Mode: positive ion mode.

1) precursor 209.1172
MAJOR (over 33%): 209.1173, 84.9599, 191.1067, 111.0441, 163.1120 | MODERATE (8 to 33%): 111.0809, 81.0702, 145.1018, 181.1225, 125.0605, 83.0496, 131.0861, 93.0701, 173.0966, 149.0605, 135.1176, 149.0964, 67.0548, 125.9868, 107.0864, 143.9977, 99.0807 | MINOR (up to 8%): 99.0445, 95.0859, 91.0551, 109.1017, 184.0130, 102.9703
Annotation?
Composition C12H17O3+; not identified further. (p = 1.00). RT 3.5 min.
Peak formulas, by exact mass: 209.1173: precursor; 191.1067: C12H15O2+ loss of H2O; 181.1225: C11H17O2+ loss of CO; 173.0966: C12H13O+ loss of 2 H2O; 163.1120: C11H15O+ loss of CH2O2; 149.0964: C10H13O+ loss of C2H4O2; 149.0605: C9H9O2+ loss of C3H8O; 145.1018: C11H13+ loss of CH2O2 + H2O; 135.1176: C10H15+ loss of C2H2O3; 131.0861: C10H11+ loss of C2H6O3; 125.0605: C7H9O2+ loss of C5H8O; 111.0809: C7H11O+ loss of C5H6O2; 111.0441: C6H7O2+ loss of C6H10O; 109.1017: C8H13+; 107.0864: C8H11+; 99.0807: C6H11O+; 99.0445: C5H7O2+; 95.0859: C7H11+; 93.0701: C7H9+; 91.0551: C7H7+; 83.0496: C5H7O+; 81.0702: C6H9+; 67.0548: C5H7+

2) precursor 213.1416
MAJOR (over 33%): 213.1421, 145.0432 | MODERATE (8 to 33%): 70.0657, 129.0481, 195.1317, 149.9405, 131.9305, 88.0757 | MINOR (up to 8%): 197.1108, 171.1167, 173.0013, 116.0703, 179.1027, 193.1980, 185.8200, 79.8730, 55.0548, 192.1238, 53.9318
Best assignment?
Neutral losses: H2O to 195.1317. Fragments with one fitting formula: 70.0657 C4H8N+, 55.0548 C4H7+. RT 3.6 min.

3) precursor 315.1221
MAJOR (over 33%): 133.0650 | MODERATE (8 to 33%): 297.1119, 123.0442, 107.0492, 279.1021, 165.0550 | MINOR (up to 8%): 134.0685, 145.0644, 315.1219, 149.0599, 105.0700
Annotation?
Tentatively 6-Hydroxyenterolactone, O=C1OCC(Cc2cccc(O)c2)C1Cc1cc(O)ccc1O or a related isomer (C18H18O5, [M+H]+). Likely class: Furanoid lignans. (p = 0.52). RT 3.6 min.
Peak formulas, by exact mass: 315.1219: precursor; 297.1119: C18H17O4+ loss of H2O; 279.1021: C18H15O3+ loss of 2 H2O; 165.0550: C9H9O3+; 145.0644: C10H9O+; 133.0650: C9H9O+; 123.0442: C7H7O2+; 107.0492: C7H7O+
Possible structures for C18H18O5 [M+H]+ (probability): 5-Hydroxyenterolactone, O=C1OCC(Cc2cccc(O)c2)C1Cc1cc(O)cc(O)c1 (26%); 4'-Hydroxyenterolactone, O=C1OCC(Cc2ccc(O)c(O)c2)C1Cc1cccc(O)c1 (10%); 4-Hydroxyenterolactone, O=C1OCC(Cc2cccc(O)c2)C1Cc1ccc(O)c(O)c1 (8%); 6'-Hydroxyenterolactone, O=C1OCC(Cc2cc(O)ccc2O)C1Cc1cccc(O)c1 (4%); 6-Hydroxyenterolactone, O=C1OCC(Cc2cccc(O)c2)C1Cc1cc(O)ccc1O (4%); other (48%)

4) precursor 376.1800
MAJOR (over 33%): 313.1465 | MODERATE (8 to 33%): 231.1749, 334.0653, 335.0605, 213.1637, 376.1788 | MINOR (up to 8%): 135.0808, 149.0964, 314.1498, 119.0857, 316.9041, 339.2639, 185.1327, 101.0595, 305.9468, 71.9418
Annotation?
Fragments with one fitting formula: 149.0964 C10H13O+, 135.0808 C9H11O+. Formula candidates: C17H30NO6S+ (63% of fragment height). RT 3.6 min.

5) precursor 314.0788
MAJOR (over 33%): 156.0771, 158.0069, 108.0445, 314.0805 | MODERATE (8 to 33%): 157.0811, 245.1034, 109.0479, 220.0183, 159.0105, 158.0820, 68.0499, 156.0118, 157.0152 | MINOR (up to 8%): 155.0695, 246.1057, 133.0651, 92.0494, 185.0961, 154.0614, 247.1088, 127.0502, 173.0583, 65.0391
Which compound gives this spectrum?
Fragments with one fitting formula: 156.0771 C6H10N3O2+, 108.0445 C6H6NO+, 92.0494 C6H6N+, 68.0499 C4H6N+. RT 3.7 min.

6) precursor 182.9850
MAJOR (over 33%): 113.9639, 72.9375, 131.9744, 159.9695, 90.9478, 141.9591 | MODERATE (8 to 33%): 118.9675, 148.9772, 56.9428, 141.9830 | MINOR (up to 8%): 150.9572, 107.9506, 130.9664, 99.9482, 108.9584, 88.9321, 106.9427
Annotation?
Reads as inorganic or metal-containing ion. (p = 0.80). RT 3.7 min.

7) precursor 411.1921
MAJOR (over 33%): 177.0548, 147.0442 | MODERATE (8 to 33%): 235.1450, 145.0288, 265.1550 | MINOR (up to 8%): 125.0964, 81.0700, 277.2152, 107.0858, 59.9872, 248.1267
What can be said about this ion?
[M+H]+ of C23H26N2O5, probably COc1cc(C=CC(=O)NCCCCNC(=O)C=Cc2ccc(O)cc2)ccc1O. Likely class: Cinnamic acids and derivatives. (p = 0.71). RT 3.7 min.
Peak formulas, by exact mass: 265.1550: C14H21N2O3+; 235.1450: C13H19N2O2+ (*NCCCCNC(=O)C=Cc1ccc(O)cc1); 177.0548: C10H9O3+ feruloyl acylium; 147.0442: C9H7O2+ coumaroyl acylium; 145.0288: C9H5O2+; 125.0964: C8H13O+; 81.0700: C6H9+
Possible structures for C23H26N2O5 [M+H]+ (probability): COc1cc(C=CC(=O)NCCCCNC(=O)C=Cc2ccc(O)cc2)ccc1O (71%); Coumaroyl feruloylputrescine, COc1cc(C=CC(=O)N(CCCCN)C(=O)C=Cc2ccc(O)cc2)ccc1O (4%); other (25%)

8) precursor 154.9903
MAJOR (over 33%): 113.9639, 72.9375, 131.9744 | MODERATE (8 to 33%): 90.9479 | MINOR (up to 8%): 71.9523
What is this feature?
Reads as inorganic or metal-containing ion. (p = 0.80). RT 3.7 min.

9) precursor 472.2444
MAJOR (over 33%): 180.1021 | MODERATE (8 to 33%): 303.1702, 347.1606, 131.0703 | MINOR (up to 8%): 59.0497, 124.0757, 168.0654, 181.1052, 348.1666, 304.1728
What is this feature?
Tentative composition C25H34N3O6+. A better scan would help confirm this. (p = 0.88). RT 3.8 min.
Peak formulas, by exact mass: 347.1606: C18H23N2O5+; 303.1702: C17H23N2O3+; 180.1021: C10H14NO2+; 168.0654: C8H10NO3+; 131.0703: C6H11O3+; 124.0757: C7H10NO+; 59.0497: C3H7O+

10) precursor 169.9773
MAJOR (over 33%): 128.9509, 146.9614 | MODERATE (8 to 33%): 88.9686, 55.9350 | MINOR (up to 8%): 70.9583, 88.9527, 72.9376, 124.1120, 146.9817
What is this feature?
Reads as inorganic or metal-containing ion. (p = 0.80). RT 3.8 min.

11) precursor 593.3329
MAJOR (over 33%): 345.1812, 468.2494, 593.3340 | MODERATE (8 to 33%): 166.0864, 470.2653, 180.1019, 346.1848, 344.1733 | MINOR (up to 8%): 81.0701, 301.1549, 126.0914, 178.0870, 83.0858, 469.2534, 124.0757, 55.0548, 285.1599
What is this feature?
[M+H]+ of C33H44N4O6; best candidate, uncertain: Urobilinogen, CCC1=C(C)C(Cc2[nH]c(Cc3[nH]c(CC4NC(=O)C(C)=C4CC)c(C)c3CCC(=O)O)c(CCC(=O)O)c2C)NC1=O. Likely class: Tetrapyrroles and derivatives. (p = 0.54). RT 3.8 min.
Peak formulas, by exact mass: 593.3340: precursor; 470.2653: C26H36N3O5+; 468.2494: C26H34N3O5+; 345.1812: C19H25N2O4+; 301.1549: C17H21N2O3+; 285.1599: C17H21N2O2+; 180.1019: C10H14NO2+; 178.0870: C10H12NO2+; 166.0864: C9H12NO2+; 126.0914: C7H12NO+; 124.0757: C7H10NO+; 83.0858: C6H11+; 81.0701: C6H9+; 55.0548: C4H7+
Possible structures for C33H44N4O6 [M+H]+ (probability): Urobilinogen, CCC1=C(C)C(Cc2[nH]c(Cc3[nH]c(CC4NC(=O)C(C)=C4CC)c(C)c3CCC(=O)O)c(CCC(=O)O)c2C)NC1=O (54%); other (46%)

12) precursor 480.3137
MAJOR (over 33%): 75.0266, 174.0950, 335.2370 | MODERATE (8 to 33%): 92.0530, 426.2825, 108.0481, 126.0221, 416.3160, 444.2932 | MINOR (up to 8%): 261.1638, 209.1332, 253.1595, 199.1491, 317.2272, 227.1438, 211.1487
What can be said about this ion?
[M+H]+ of C27H45NO4S; best candidate, uncertain: CSCCNC(=O)CCC(C)C1CCC2C3C(=O)CC4CC(O)CCC4(C)C3CC(O)C12C. (p = 0.67). RT 3.8 min.
Peak formulas, by exact mass: 444.2932: C27H42NO2S+ loss of 2 H2O; 426.2825: C27H40NOS+ loss of 3 H2O; 416.3160: C26H42NO3+ loss of CH4OS; 335.2370: C24H31O+; 261.1638: C20H21+; 253.1595: C18H21O+; 209.1332: C16H17+; 174.0950: C8H16NOS+; 126.0221: C2H8NO3S+; 108.0481: C3H10NOS+; 92.0530: C3H10NS+; 75.0266: C3H7S+
Possible structures for C27H45NO4S [M+H]+ (probability): CSCCNC(=O)CCC(C)C1CCC2C3C(=O)CC4CC(O)CCC4(C)C3CC(O)C12C (67%); other (33%)

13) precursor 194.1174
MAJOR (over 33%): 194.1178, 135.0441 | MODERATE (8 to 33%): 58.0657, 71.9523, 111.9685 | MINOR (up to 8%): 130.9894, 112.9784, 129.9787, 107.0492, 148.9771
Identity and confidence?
Likely formula C11H16NO2 ([M]+, ion C11H16NO2+). (p = 0.81). RT 3.9 min.
Peak formulas, by exact mass: 194.1178: precursor; 135.0441: C8H7O2+ loss of C3H9N; 107.0492: C7H7O+ loss of C4H9NO; 58.0657: C3H8N+
Possible structures for C11H16NO2 [M]+ (probability): (4-carboxyphenyl)methyl-trimethylazanium, C[N+](C)(C)Cc1ccc(C(=O)O)cc1 (48%); (3-carboxyphenyl)methyl-trimethylazanium, C[N+](C)(C)Cc1cccc(C(=O)O)c1 (3%); other (49%)

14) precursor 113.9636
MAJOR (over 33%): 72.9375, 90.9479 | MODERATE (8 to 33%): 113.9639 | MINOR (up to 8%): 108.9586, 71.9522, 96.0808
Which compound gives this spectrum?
Reads as iron adduct ion (FeC2H4NO+). (p = 0.97). RT 3.9 min.

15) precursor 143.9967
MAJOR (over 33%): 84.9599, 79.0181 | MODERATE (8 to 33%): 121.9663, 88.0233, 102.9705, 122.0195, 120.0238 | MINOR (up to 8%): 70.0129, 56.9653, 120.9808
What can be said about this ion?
Reads as inorganic or metal-containing ion. A better scan would help confirm this. (p = 0.78). RT 4.0 min.

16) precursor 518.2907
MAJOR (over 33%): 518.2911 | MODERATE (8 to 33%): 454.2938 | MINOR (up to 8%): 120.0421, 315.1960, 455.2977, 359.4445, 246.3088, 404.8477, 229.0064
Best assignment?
Tentative composition C27H45NNaO5S+. A better scan would help confirm this. (p = 0.69). RT 4.0 min.
Peak formulas, by exact mass: 518.2911: precursor; 454.2938: C26H41NNaO4+ loss of CH4OS; 120.0421: C5H7NNaO+

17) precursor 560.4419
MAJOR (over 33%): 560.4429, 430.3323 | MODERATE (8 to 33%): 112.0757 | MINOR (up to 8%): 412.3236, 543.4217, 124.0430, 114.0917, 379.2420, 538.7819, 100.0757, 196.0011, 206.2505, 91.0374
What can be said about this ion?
Likely formula C33H57N3O4 ([M+H]+, ion C33H58N3O4+). (p = 0.74). RT 4.1 min.
Peak formulas, by exact mass: 560.4429: precursor; 430.3323: C27H44NO3+; 114.0917: C6H12NO+; 112.0757: C6H10NO+; 100.0757: C5H10NO+
Possible structures for C33H57N3O4 [M+H]+ (probability): CC(=O)NCCCCNCCCNC(=O)CC=C(C)C1CCC2C3C(O)CC4CC(O)CCC4(C)C3CCC12C (in silico) (17%); other (83%)

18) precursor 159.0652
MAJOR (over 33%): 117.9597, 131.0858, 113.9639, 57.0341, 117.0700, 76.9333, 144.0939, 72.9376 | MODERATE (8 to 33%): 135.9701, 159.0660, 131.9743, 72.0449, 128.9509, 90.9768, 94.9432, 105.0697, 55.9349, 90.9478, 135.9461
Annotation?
Tentative composition C7H11O4+. A better scan would help confirm this. RT 4.1 min.

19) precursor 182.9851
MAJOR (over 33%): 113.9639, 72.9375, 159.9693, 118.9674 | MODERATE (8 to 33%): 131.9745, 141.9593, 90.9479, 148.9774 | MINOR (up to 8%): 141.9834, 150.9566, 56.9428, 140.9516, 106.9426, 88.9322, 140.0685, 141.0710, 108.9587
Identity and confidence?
Reads as inorganic or metal-containing ion. (p = 0.80). RT 4.2 min.

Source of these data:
Organism: Rattus norvegicus
Instrument: Q Exactive
Preparation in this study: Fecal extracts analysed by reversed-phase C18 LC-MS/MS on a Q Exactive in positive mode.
Run details: material: feces; treatment: prebiotic diet
Title: ONR Primary - Rat - fecal
